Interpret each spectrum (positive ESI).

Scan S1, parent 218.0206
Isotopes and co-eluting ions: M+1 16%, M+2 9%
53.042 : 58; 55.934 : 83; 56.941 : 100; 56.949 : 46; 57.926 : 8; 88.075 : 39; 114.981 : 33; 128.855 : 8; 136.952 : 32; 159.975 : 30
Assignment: Likely inorganic or metal-containing ion. Observed at 23.6 min. Collision energy 20.

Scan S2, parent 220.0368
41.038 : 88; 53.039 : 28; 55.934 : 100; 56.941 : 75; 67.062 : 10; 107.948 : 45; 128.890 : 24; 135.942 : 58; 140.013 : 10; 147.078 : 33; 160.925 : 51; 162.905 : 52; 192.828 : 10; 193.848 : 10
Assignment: Likely inorganic or metal-containing ion. Observed at 23.6 min. Collision energy 20.

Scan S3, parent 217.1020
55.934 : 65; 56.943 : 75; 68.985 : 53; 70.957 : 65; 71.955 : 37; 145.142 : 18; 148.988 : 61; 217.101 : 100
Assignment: Likely inorganic or metal-containing ion. A better scan would help confirm this. Observed at 23.6 min. Collision energy 20.

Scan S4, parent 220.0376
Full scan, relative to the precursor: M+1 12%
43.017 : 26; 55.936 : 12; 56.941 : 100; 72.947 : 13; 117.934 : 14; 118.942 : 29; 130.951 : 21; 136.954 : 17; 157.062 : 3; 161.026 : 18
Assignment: Likely inorganic or metal-containing ion. Observed at 23.6 min. Collision energy 20.

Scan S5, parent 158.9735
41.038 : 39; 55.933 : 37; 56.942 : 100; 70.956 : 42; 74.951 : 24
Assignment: Likely inorganic or metal-containing ion. Observed at 23.6 min. Collision energy 20.

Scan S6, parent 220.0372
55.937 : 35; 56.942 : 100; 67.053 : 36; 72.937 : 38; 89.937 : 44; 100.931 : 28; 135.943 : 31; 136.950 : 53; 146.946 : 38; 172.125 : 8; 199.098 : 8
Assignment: Likely inorganic or metal-containing ion. Observed at 23.6 min. Collision energy 20.

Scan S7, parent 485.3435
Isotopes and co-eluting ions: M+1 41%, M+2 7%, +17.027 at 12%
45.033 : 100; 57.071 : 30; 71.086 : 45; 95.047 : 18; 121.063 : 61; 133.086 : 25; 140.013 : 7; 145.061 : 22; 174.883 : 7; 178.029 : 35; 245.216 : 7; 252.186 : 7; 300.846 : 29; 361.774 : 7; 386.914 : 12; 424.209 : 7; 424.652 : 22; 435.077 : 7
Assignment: Fragments with one fitting formula: 121.063 C8H9O+, 45.033 C2H5O+. Observed at 23.6 min. Collision energy 20.

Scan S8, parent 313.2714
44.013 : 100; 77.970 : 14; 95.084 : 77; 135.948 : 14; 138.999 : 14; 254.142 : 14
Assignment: Tentative composition C19H37O3+. A better scan would help confirm this. Some main peaks are unassigned, so the spectrum may be mixed. Observed at 23.6 min. Collision energy 20.

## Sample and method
Organism or sample type: Homo sapiens
Instrument: Bruker TIMS tof MS
Preparation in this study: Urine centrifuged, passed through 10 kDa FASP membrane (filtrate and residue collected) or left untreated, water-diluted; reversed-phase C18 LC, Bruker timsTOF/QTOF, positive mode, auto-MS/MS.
Sample: material: urine; extract: FASP residue (concentrate); chromatography: Reversed phase; Bruker Intensity Solo 1.8 C18-2 (2.1 × 100 mm 1.8 μm 90 Å)
Title: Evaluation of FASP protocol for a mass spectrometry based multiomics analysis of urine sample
